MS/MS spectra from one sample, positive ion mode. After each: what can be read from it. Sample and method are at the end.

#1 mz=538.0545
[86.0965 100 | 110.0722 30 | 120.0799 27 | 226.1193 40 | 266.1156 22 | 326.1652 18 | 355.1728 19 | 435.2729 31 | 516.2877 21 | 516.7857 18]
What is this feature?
Fragments with one fitting formula: 120.0799 C8H10N+, 86.0965 C5H12N+. Retention time: 161 s.

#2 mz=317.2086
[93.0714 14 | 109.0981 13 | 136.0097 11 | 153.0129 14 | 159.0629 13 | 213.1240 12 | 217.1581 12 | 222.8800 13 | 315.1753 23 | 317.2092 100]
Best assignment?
Ion formula C18H30NaO3+; adduct and structure open. This ion alone may not settle the call. Retention time: 387 s.

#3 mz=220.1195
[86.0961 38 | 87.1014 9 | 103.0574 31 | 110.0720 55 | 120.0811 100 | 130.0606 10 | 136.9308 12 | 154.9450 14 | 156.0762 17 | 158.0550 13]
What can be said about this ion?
Likely formula C9H17NO5 ([M+H]+, ion C9H18NO5+). This scan alone may not settle the call. Retention time: 85 s.
Peak formulas, by exact mass: 86.0961: C5H12N+ (C4H6O5 lost) | 120.0811: C8H10N+ (CH8O5 lost)

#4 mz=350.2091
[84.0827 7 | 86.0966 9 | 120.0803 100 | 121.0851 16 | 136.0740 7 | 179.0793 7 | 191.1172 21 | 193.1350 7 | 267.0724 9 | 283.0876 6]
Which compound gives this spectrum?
Likely formula C18H27N3O4 ([M+H]+, ion C18H28N3O4+). Retention time: 159 s.
Ranked candidates for C18H27N3O4 [M+H]+: 0.07 Phe-Ala-Ile, CCC(C)C(NC(=O)C(C)NC(=O)C(N)Cc1ccccc1)C(=O)O | 0.04 Ala-Phe-Leu, CC(C)CC(NC(=O)C(Cc1ccccc1)NC(=O)C(C)N)C(=O)O | 0.89 something else
Peak formulas, by exact mass: 86.0966: C5H12N+ | 120.0803: C8H10N+ | 191.1172: C11H15N2O+ (C7H13NO3 lost)

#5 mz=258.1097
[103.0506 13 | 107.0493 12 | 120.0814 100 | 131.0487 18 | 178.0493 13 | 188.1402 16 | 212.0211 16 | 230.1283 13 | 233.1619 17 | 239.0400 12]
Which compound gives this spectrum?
Tentative composition C13H17NNaO3+. Retention time: 200 s.
Ranked candidates for C13H17NO3 [M+Na]+: 0.10 Phe-C4:0, CCCC(=O)NC(Cc1ccccc1)C(=O)O | 0.90 something else
Peak formulas, by exact mass: 107.0493: C7H7O+ (C6H10NNaO2 lost) | 120.0814: C8H10N+ (C5H7NaO3 lost) | 131.0487: C9H7O+ (C4H10NNaO2 lost) | 178.0493: C9H8NO3+ (C4H9Na lost)

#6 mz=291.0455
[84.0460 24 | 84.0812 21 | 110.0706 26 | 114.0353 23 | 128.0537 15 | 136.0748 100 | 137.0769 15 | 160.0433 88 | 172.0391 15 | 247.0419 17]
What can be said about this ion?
Likely formula C10H14N2O4S2 ([M+H]+, ion C10H15N2O4S2+). This scan alone may not settle the call. Retention time: 90 s.
Ranked candidates for C10H14N2O4S2 [M+H]+: 0.13 CC1(C)SC2C(NC(=O)CS)C(=O)N2C1C(=O)O | 0.03 Cc1[nH]c(=O)sc1S(=O)(=O)N1CCCCC1C=O | 0.84 something else
Peak formulas, by exact mass: 84.0812: C5H10N+ | 136.0748: C8H10NO+ (C2H5NO3S2 lost) | 160.0433: C6H10NO2S+ (C4H5NO2S lost) | 172.0391: C10H6NO2+ (H9NO2S2 lost)

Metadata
Source given for the study: multiple bacteria species
Instrument: maXis
Preparation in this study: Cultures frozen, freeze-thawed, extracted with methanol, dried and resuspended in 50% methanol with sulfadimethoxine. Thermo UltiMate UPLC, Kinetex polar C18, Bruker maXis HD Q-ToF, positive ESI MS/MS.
This injection: method: polar C18 reverse phase, positive ESI, maXis Q-ToF; time: 72 h anaerobic incubation; extract: methanol; material: bacterial culture; strain: Stomatobaculum longum ACC2; medium: fecal culture medium with bile salts
Project: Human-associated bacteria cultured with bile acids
